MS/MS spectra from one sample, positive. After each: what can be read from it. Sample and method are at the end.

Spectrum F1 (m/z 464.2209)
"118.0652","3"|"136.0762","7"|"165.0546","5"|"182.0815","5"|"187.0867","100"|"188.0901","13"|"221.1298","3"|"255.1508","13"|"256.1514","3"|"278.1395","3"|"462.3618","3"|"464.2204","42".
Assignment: Likely formula C26H29N3O5 ([M+H]+, ion C26H30N3O5+). Confidence 0.71. Observed at 5.9 min.
Peak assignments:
  464.2204: precursor
  187.0867: C11H11N2O+
  182.0815: C9H12NO3+
  165.0546: C9H9O3+
  136.0762: C8H10NO+

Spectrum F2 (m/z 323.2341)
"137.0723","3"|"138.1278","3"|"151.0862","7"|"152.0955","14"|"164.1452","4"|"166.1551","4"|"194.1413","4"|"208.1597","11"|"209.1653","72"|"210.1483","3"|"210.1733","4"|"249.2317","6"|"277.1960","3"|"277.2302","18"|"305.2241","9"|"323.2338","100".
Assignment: Tentative formulas, best first: C18H31N2O3+, score 0.80; C16H36O4P+, score 0.16. The first would be C18H30N2O3 as [M+H]+. Under C18H31N2O3+: assigned ions: 249.2317 C16H29N2+, 209.1653 C12H21N2O+, 151.0862 C8H11N2O+. Observed at 6.7 min.

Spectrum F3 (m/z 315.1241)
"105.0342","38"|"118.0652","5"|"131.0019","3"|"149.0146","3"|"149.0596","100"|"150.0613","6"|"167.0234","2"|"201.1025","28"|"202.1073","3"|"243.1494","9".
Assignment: Likely Diethylene glycol dibenzoate, O=C(OCCOCCOC(=O)c1ccccc1)c1ccccc1 (C18H18O5, [M+H]+). A better scan would help confirm this. Confidence 0.77. Observed at 6.5 min.
Peak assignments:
  149.0596: C9H9O2+ (*CCOC(=O)c1ccccc1)
  105.0342: C7H5O+ benzoyl
Candidates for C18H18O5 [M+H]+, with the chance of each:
  Diethylene glycol dibenzoate, O=C(OCCOCCOC(=O)c1ccccc1)c1ccccc1 0.77
  other 0.23

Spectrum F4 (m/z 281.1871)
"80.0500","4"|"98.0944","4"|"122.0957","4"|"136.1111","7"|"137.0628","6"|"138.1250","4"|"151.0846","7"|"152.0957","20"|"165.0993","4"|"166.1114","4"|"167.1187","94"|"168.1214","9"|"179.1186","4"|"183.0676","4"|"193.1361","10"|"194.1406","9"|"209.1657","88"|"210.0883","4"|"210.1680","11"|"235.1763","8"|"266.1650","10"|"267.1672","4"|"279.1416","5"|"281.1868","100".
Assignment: Likely formula C15H24N2O3 ([M+H]+, ion C15H25N2O3+). A better scan would help confirm this. Confidence 0.71. Observed at 5.7 min.
Peak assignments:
  281.1868: precursor
  209.1657: C12H21N2O+ loss of C3H4O2
  167.1187: C9H15N2O+ loss of C6H10O2
  136.1111: C9H14N+ loss of C6H11NO3
  122.0957: C8H12N+ loss of C7H13NO3
  80.0500: C5H6N+

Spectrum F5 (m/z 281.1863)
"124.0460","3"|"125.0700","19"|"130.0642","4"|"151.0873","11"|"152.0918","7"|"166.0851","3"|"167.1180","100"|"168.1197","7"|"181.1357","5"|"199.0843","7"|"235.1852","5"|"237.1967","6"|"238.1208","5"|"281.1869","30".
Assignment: Tentative composition C15H25N2O3+. A better scan would help confirm this. Confidence 0.73. Observed at 5.5 min.
Peak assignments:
  281.1869: precursor
  237.1967: C14H25N2O+ loss of CO2
  167.1180: C9H15N2O+ loss of C6H10O2
  151.0873: C8H11N2O+ loss of C7H14O2
  125.0700: C6H9N2O+ loss of C9H16O2

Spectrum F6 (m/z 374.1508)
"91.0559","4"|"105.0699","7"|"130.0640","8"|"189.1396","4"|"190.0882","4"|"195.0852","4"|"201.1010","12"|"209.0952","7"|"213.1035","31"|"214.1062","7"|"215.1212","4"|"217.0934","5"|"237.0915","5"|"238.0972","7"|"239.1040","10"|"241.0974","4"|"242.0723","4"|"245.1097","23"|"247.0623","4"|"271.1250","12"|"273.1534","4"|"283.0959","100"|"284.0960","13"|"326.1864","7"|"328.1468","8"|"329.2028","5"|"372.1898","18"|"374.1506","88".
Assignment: Low-mass fragments fit 105.0699 C8H9+. Tentative formulas, best first: C19H21FN3O4+, score 0.37. Observed at 5.7 min.

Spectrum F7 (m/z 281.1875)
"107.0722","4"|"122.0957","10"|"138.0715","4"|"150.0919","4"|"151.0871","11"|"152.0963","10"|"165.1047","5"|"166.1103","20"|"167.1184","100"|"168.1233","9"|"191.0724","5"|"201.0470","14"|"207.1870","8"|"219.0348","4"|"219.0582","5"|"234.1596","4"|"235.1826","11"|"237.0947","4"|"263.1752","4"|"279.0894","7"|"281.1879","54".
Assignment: Low-mass fragments fit 167.1184 C9H15N2O+. Tentative formulas, best first: C13H30O4P+, score 0.48; C15H25N2O3+, score 0.48. Observed at 5.5 min.

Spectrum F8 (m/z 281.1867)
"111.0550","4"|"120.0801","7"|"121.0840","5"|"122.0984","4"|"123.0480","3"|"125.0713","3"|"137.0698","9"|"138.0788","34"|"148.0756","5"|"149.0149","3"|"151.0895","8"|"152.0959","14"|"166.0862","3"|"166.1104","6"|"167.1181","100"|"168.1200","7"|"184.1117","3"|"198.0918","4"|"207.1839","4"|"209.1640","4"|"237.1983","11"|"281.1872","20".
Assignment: Likely formula C15H24N2O3 ([M+H]+, ion C15H25N2O3+). Confidence 0.79. Observed at 5.6 min.
Peak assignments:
  281.1872: precursor
  209.1640: C12H21N2O+ loss of C3H4O2
  167.1181: C9H15N2O+ loss of C6H10O2
  148.0756: C9H10NO+ loss of C6H15NO2
  138.0788: C7H10N2O+•
  137.0698: C7H9N2O+ loss of C8H16O2
  120.0801: C8H10N+ loss of C7H15NO3
  111.0550: C5H7N2O+ loss of C10H18O2

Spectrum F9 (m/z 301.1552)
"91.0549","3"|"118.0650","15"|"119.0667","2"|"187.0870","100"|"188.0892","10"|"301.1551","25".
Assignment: Likely formula C17H20N2O3 ([M+H]+, ion C17H21N2O3+). Confidence 0.74. Observed at 6.1 min.
Peak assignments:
  301.1551: precursor
  187.0870: C11H11N2O+ loss of C6H10O2
  118.0650: C8H8N+ loss of C9H13NO3

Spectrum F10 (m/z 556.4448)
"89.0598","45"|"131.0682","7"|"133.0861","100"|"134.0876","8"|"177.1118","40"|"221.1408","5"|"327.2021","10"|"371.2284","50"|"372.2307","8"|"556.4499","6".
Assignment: [M+NH4]+ of C28H58O9; probably Octaethylene glycol monododecyl ether, CCCCCCCCCCCCOCCOCCOCCOCCOCCOCCOCCOCCO or a near isomer. Confidence 0.74. Observed at 7.8 min.
Peak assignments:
  371.2284: C16H35O9+ loss of C12H27N
  327.2021: C14H31O8+
  177.1118: C8H17O4+
  133.0861: C6H13O3+
  89.0598: C4H9O2+
Candidates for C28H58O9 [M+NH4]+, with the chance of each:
  Octaethylene glycol monododecyl ether, CCCCCCCCCCCCOCCOCCOCCOCCOCCOCCOCCOCCO 0.74
  other 0.26

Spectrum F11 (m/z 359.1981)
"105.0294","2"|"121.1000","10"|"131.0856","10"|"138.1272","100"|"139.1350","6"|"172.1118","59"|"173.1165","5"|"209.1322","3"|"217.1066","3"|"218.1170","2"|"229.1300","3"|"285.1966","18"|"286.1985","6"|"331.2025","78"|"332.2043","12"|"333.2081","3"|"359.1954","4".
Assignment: Likely formula C20H26N2O4 ([M+H]+, ion C20H27N2O4+). Confidence 0.89. Observed at 5.9 min.
Peak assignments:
  359.1954: precursor
  331.2025: C19H27N2O3+ loss of CO
  285.1966: C18H25N2O+ loss of C2H2O3
  172.1118: C12H14N+ loss of C8H13NO4
  138.1272: C9H16N+
  131.0856: C10H11+

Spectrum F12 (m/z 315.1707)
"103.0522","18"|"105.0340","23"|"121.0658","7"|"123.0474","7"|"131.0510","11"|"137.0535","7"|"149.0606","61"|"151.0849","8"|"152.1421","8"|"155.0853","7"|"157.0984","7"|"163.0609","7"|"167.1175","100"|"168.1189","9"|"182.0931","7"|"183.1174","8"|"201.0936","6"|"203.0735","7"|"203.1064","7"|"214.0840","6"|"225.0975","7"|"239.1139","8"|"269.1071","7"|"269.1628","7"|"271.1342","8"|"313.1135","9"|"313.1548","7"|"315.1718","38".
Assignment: Likely formula C18H22N2O3 ([M+H]+, ion C18H23N2O3+). Confidence 0.84. Observed at 5.4 min.
Peak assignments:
  315.1718: precursor
  271.1342: C17H19O3+ loss of CH4N2
  203.1064: C13H15O2+ loss of C5H8N2O
  183.1174: C14H15+ loss of C4H8N2O3
  167.1175: C9H15N2O+ loss of C9H8O2
  155.0853: C12H11+ loss of C6H12N2O3
  105.0340: C7H5O+

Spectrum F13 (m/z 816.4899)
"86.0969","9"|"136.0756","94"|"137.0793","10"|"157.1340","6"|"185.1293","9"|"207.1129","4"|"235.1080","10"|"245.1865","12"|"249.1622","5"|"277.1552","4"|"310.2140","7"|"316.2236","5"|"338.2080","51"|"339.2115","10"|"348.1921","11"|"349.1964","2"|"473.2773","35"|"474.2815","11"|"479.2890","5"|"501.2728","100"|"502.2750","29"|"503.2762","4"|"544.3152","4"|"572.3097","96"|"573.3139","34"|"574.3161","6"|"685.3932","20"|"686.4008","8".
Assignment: Likely formula C41H65N7O10 ([M+H]+, ion C41H66N7O10+). Confidence 0.75. Observed at 5.5 min.
Peak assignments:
  572.3097: C29H42N5O7+
  544.3152: C28H42N5O6+
  501.2728: C26H37N4O6+
  479.2890: C29H39N2O4+
  277.1552: C15H21N2O3+
  249.1622: C19H21+
  245.1865: C12H25N2O3+
  235.1080: C12H15N2O3+
  185.1293: C9H17N2O2+
  157.1340: C8H17N2O+
  136.0756: C8H10NO+
  86.0969: C5H12N+

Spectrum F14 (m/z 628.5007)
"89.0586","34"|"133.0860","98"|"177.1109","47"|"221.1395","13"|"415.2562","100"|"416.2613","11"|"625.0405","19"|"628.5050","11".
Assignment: Likely formula C32H66O10 ([M+NH4]+, ion C32H70NO10+). Class: Organooxygen compounds. Confidence 0.75. Observed at 8.5 min.
Peak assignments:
  628.5050: precursor
  221.1395: C13H19NO2+•
  177.1109: C8H17O4+
  133.0860: C6H13O3+
  89.0586: C4H9O2+
Candidates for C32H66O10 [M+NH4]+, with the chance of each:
  CCCCCCCCCCCCCCOCCOCCOCCOCCOCCOCCOCCOCCOCCO 0.28
  CCCCCCCCCCCCC(C)OCCOCCOCCOCCOCCOCCOCCOCCOCCO (in silico) 0.04
  other 0.68

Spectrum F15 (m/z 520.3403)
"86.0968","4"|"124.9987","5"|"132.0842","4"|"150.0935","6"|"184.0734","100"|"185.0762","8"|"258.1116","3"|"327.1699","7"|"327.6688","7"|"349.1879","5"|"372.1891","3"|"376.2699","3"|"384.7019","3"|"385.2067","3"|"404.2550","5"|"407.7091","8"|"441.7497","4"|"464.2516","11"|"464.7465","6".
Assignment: Likely formula C26H50NO7P ([M+H]+, ion C26H51NO7P+). A better scan would help confirm this. Confidence 0.83. Observed at 6.7 min.
Peak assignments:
  404.2550: C20H39NO5P+ loss of C6H12O2
  184.0734: C5H15NO4P+
  124.9987: C2H6O4P+
  86.0968: C5H12N+

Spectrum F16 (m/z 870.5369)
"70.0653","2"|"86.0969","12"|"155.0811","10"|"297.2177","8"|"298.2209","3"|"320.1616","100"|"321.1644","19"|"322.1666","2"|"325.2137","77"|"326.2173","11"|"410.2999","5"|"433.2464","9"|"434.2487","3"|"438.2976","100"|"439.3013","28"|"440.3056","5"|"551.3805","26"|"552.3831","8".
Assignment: Tentative composition C45H72N7O10+. Confidence 0.64. Observed at 6.7 min.
Peak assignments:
  297.2177: C16H29N2O3+
  155.0811: C7H11N2O2+
  86.0969: C5H12N+

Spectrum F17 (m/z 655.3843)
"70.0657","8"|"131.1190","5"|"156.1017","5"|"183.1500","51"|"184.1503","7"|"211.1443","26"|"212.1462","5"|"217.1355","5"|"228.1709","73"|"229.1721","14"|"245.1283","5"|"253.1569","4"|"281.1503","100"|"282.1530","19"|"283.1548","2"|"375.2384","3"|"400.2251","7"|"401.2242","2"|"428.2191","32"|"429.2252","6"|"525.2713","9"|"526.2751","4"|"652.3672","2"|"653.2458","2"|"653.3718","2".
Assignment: Likely formula C34H50N6O7 ([M+H]+, ion C34H51N6O7+). Confidence 0.86. Observed at 5.5 min.
Peak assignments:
  428.2191: C23H30N3O5+
  245.1283: C14H17N2O2+
  228.1709: C11H22N3O2+
  211.1443: C11H19N2O2+
  183.1500: C10H19N2O+
  156.1017: C8H14NO2+
  70.0657: C4H8N+

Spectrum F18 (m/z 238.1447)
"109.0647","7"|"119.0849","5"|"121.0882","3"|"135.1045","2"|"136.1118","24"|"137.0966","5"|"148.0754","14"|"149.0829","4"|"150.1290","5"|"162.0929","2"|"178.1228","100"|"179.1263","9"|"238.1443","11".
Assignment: Likely formula C13H19NO3 ([M+H]+, ion C13H20NO3+). Confidence 0.86. Observed at 5.4 min.
Peak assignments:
  238.1443: precursor
  178.1228: C11H16NO+ loss of C2H4O2
  148.0754: C9H10NO+ loss of C4H10O2
  137.0966: C9H13O+ loss of C4H7NO2
  136.1118: C9H14N+ loss of C4H6O3
  119.0849: C9H11+ loss of C4H9NO3
  109.0647: C7H9O+ loss of C6H11NO2

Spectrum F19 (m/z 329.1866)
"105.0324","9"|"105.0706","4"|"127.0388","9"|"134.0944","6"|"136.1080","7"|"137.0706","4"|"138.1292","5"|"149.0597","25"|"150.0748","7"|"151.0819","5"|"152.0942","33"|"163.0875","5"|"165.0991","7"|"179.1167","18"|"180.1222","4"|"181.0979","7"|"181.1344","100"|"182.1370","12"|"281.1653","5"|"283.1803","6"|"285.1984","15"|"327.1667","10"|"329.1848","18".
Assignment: Tentative composition C19H25N2O3+. Confidence 0.60. Observed at 6.0 min.
Peak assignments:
  329.1848: precursor
  283.1803: C18H23N2O+ loss of CH2O2
  281.1653: C18H21N2O+ loss of CH4O2
  181.1344: C10H17N2O+ loss of C9H8O2
  181.0979: C9H13N2O2+ loss of C10H12O
  179.1167: C10H15N2O+ loss of C9H10O2
  152.0942: C8H12N2O+•
  149.0597: C9H9O2+ loss of C10H16N2O
  137.0706: C7H9N2O+ loss of C12H16O2
  127.0388: C6H7O3+
  105.0706: C8H9+
  105.0324: C7H5O+

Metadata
Source given for the study: food metagenome
Instrument: maXis
Material: food and beverage
Method: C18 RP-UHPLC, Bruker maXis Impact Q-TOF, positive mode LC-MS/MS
Extract: ethanol
Data set: Global Foodomics dataset 3500
